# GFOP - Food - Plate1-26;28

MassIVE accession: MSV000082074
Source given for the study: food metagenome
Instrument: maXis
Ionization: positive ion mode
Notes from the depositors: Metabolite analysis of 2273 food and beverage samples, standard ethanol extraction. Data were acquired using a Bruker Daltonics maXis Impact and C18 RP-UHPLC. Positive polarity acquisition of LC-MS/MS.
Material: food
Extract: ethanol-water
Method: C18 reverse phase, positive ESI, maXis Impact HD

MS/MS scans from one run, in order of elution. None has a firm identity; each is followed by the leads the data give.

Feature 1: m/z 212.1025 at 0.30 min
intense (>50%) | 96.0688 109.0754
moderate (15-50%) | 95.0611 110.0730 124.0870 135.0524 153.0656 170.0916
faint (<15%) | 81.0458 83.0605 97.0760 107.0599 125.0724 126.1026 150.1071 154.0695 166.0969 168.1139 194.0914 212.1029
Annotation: Likely N-Acetyl-3-methylhistidine, CC(=O)NC(Cc1cncn1C)C(=O)O (C9H13N3O3, [M+H]+). Class: Carboxylic acids and derivatives. Confidence 0.78.
Candidates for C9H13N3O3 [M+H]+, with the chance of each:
N-Acetyl-3-methylhistidine, CC(=O)NC(Cc1cncn1C)C(=O)O 0.78
N-Acetyl-1-methyl-histidine, CC(=O)NC(Cc1cn(C)cn1)C(=O)O 0.03
none of these 0.19
Peak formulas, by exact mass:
81.0458 C4H5N2+
95.0611 C5H7N2+
97.0760 C5H9N2+
107.0599 C6H7N2+
109.0754 C6H9N2+
124.0870 C6H10N3+ loss of C3H4O3
125.0724 C6H9N2O+ loss of C3H5NO2
126.1026 C6H12N3+ loss of C3H2O3
153.0656 C7H9N2O2+ loss of C2H5NO
166.0969 C8H12N3O+ loss of CH2O2
168.1139 C8H14N3O+ loss of CO2
170.0916 C7H12N3O2+ loss of C2H2O
194.0914 C9H12N3O2+ loss of H2O
212.1029 precursor

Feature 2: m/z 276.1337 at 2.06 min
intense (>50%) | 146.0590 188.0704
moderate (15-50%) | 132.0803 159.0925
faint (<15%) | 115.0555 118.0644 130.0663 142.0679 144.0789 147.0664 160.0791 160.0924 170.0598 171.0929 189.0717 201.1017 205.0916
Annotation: Likely Alanyl-tryptophan, CC(N)C(=O)NC(Cc1c[nH]c2ccccc12)C(=O)O or a close isomer (C14H17N3O3, [M+H]+). Class: Carboxylic acids and derivatives. Confidence 0.71.
Candidates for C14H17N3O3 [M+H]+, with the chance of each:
Alanyl-tryptophan, CC(N)C(=O)NC(Cc1c[nH]c2ccccc12)C(=O)O 0.71
none of these 0.29
Peak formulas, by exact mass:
115.0555 C9H7+
118.0644 C8H8N+
130.0663 C9H8N+
132.0803 C9H10N+
146.0590 C9H8NO+
159.0925 C10H11N2+
170.0598 C11H8NO+
171.0929 C11H11N2+
188.0704 C11H10NO2+ loss of C3H8N2O
201.1017 C12H13N2O+ loss of C2H5NO2

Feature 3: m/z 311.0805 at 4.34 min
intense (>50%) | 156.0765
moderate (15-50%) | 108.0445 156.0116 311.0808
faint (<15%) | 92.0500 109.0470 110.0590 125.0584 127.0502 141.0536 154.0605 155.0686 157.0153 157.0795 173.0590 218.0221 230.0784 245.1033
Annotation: Likely Sulfadimethoxine, COc1cc(NS(=O)(=O)c2ccc(N)cc2)nc(OC)n1 (C12H14N4O4S, [M+H]+). Class: Benzene and substituted derivatives. Confidence 0.79.
Candidates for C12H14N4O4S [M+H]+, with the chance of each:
Sulfadimethoxine, COc1cc(NS(=O)(=O)c2ccc(N)cc2)nc(OC)n1 0.79
sulphamoprine, COc1cc(OC)nc(NS(=O)(=O)c2ccc(N)cc2)n1 0.09
Sulfadoxine, COc1ncnc(NS(=O)(=O)c2ccc(N)cc2)c1OC 0.05
none of these 0.07
Peak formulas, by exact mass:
92.0500 C6H6N+
108.0445 C6H6NO+
154.0605 C6H8N3O2+
156.0116 C6H6NO2S+
156.0765 C6H10N3O2+
218.0221 C6H8N3O4S+ loss of C6H7N
245.1033 C12H13N4O2+ loss of H2O2S
311.0808 precursor

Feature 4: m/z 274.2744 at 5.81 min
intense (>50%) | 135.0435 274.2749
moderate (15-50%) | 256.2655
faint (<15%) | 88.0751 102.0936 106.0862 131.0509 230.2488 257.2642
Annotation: Composition C16H36NO2+; not identified further.

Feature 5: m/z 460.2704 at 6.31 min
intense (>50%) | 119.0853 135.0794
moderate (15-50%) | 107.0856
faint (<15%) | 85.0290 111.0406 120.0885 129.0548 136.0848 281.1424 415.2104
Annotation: Tentative composition C26H38NO6+. This scan alone may not settle the call. Confidence 0.70.
Peak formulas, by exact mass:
85.0290 C4H5O2+
107.0856 C8H11+
119.0853 C9H11+
129.0548 C6H9O3+
135.0794 C9H11O+
415.2104 C24H31O6+ loss of C2H7N

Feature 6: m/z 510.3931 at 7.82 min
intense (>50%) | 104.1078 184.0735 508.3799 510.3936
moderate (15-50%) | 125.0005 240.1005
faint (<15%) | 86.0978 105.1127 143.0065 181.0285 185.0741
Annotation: Likely formula C26H56NO6P ([M+H]+, ion C26H57NO6P+). Class: Glycerophospholipids. Confidence 0.98.
Peak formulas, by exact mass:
86.0978 C5H12N+
104.1078 C5H14NO+
125.0005 C2H6O4P+
184.0735 C5H15NO4P+
510.3936 precursor

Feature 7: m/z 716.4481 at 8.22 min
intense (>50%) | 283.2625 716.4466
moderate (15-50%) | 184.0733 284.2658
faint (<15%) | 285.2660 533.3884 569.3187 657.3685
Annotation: Likely the lipid PS 29:0 (C35H68NO10P, [M+Na]+). Another ion of the same compound would help confirm this. Confidence 0.71.
Peak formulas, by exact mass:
283.2625 C18H35O2+
569.3187 C28H51NaO8P+
657.3685 C32H59NaO10P+ loss of C3H9N
716.4466 precursor

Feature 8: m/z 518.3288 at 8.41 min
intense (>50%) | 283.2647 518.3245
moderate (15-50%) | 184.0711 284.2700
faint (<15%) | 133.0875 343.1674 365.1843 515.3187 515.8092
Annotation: Tentative formulas, best first: C33H44NO4+, score 0.32. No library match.

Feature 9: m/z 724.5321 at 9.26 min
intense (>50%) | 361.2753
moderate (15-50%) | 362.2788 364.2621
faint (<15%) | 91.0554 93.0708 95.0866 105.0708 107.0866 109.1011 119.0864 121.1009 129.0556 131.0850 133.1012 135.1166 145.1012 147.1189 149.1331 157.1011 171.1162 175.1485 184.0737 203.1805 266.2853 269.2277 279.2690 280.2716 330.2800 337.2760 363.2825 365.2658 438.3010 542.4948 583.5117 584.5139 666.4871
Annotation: A weak lead: PE O-36:5, C41H74NO7P, [M+H]+. This scan alone may not settle the call. Confidence 0.51.
Peak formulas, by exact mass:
95.0866 C7H11+
119.0864 C9H11+
121.1009 C9H13+
133.1012 C10H13+
203.1805 C15H23+
266.2853 C18H36N+
269.2277 C20H29+
279.2690 C19H35O+
361.2753 C23H37O3+
438.3010 C21H45NO6P+
583.5117 C39H67O3+

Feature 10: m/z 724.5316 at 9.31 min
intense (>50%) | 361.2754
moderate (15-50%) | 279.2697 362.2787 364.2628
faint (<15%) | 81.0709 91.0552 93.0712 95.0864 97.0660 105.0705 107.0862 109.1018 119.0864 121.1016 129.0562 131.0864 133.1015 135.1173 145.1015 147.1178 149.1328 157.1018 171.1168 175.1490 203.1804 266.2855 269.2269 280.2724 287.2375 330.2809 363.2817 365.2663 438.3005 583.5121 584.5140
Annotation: A weak lead: PE O-36:5, C41H74NO7P, [M+H]+. Confidence 0.55.
Peak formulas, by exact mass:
95.0864 C7H11+
119.0864 C9H11+
121.1016 C9H13+
129.0562 C6H9O3+
133.1015 C10H13+
203.1804 C15H23+
266.2855 C18H36N+
269.2269 C20H29+
279.2697 C19H35O+
330.2809 C22H36NO+
361.2754 C23H37O3+
583.5121 C39H67O3+

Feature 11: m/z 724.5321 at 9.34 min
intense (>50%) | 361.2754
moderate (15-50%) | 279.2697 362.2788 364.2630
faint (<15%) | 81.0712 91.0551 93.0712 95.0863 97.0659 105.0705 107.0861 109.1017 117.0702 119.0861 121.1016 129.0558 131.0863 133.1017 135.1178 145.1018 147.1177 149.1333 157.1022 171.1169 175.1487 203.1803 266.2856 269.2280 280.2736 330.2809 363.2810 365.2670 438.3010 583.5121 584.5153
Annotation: A weak lead: PE O-36:5, C41H74NO7P, [M+H]+. This scan alone may not settle the call. Confidence 0.51.
Peak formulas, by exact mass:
119.0861 C9H11+
121.1016 C9H13+
129.0558 C6H9O3+
133.1017 C10H13+
203.1803 C15H23+
266.2856 C18H36N+
269.2280 C20H29+
279.2697 C19H35O+
330.2809 C22H36NO+
361.2754 C23H37O3+
583.5121 C39H67O3+

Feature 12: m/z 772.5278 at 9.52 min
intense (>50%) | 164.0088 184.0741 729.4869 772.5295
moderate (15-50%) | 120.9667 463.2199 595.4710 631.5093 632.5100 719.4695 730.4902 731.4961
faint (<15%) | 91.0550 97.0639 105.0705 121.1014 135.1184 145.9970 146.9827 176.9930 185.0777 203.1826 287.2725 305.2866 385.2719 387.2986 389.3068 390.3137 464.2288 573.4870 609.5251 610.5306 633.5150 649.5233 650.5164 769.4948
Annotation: Tentative composition C43H76NNaO7P+. Class: Glycerophospholipids. Confidence 0.69.
Peak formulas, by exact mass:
121.1014 C9H13+
135.1184 C10H15+
145.9970 C2H6NNaO3P+
164.0088 C2H8NNaO4P+
305.2866 C21H37O+
389.3068 C25H41O3+
729.4869 C41H71NaO7P+ loss of C2H5N
772.5295 precursor

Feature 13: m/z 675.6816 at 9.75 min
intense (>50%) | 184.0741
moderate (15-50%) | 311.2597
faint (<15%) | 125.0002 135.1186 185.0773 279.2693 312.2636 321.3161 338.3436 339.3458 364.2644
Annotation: Tentative formulas, best first: C44H87N2O2+, score 0.12. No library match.

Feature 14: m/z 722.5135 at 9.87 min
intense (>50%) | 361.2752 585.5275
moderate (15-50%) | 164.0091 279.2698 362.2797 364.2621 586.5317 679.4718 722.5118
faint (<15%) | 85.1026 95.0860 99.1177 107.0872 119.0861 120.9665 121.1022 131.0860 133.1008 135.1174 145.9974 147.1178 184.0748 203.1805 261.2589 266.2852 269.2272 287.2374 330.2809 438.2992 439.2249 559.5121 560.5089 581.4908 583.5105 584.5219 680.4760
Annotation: Tentative composition C39H74NNaO7P+. Class: Glycerophospholipids. Confidence 0.89.
Peak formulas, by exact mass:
85.1026 C6H13+
95.0860 C7H11+
119.0861 C9H11+
121.1022 C9H13+
133.1008 C10H13+
135.1174 C10H15+
203.1805 C15H23+
266.2852 C18H36N+
269.2272 C20H29+
279.2698 C19H35O+
330.2809 C22H36NO+
361.2752 C23H37O3+
439.2249 C21H37NaO6P+
559.5121 C37H67O3+
583.5105 C37H68NaO3+
585.5275 C37H70NaO3+
679.4718 C37H69NaO7P+ loss of C2H5N
722.5118 precursor

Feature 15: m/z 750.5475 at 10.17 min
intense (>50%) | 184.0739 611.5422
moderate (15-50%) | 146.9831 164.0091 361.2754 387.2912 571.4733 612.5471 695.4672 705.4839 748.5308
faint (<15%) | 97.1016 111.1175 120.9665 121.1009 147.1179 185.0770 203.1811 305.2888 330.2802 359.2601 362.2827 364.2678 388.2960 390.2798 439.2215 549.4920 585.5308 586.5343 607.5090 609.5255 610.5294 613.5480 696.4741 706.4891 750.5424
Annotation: Tentative composition C43H77NO7P+.
Peak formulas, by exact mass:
97.1016 C7H13+
121.1009 C9H13+
146.9831 C4H4O4P+
147.1179 C11H15+
164.0091 C4H7NO4P+
203.1811 C15H23+
330.2802 C22H36NO+
359.2601 C23H35O3+
361.2754 C23H37O3+
387.2912 C25H39O3+
439.2215 C23H36O6P+
549.4920 C35H65O4+
571.4733 C37H63O4+
609.5255 C41H69O3+
611.5422 C41H71O3+
705.4839 C41H70O7P+ loss of C2H7N
750.5424 precursor

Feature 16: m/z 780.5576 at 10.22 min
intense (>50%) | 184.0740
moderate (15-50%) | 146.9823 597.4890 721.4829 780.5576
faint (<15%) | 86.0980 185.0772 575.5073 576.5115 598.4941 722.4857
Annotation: Tentative composition C42H80NNaO8P+. Class: Glycerophospholipids. Confidence 0.62.
Peak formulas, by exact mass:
146.9823 C2H5NaO4P+
575.5073 C37H67O4+
721.4829 C39H71NaO8P+ loss of C3H9N
780.5576 precursor
